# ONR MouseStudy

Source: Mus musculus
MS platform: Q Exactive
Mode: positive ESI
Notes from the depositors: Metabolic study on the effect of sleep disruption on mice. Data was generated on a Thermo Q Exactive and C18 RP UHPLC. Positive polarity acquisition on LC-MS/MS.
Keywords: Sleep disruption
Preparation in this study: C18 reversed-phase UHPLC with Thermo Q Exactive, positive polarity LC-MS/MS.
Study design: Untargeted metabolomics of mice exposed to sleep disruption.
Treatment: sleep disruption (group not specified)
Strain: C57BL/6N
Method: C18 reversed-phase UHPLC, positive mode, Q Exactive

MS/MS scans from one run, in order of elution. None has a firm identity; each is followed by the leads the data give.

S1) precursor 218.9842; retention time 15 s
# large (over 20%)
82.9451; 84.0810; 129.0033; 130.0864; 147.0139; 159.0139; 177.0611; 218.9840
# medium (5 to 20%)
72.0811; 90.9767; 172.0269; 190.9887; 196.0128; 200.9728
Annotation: Tentative composition C7H4N2NaO3S+. The call may need more than this one scan. Much of the strong signal is not assigned to this ion.

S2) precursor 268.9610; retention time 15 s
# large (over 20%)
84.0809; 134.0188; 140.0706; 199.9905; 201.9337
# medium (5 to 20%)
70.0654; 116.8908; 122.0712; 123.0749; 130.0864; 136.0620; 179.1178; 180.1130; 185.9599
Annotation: Formula: undetermined. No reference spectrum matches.

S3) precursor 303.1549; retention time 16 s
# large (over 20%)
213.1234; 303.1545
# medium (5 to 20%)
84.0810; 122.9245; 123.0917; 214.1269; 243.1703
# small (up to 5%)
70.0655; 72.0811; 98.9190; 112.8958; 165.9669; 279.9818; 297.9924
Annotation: Tentative composition C13H23N2O6+. A better scan would help confirm this. (p = 0.73).
Peak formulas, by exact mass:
- m/z 303.1545 C13H23N2O6+ (precursor)
- m/z 213.1234 C10H17N2O3+ (loss of C3H6O3)
- m/z 123.0917 C7H11N2+
- m/z 84.0810 C5H10N+
- m/z 72.0811 C4H10N+
- m/z 70.0655 C4H8N+
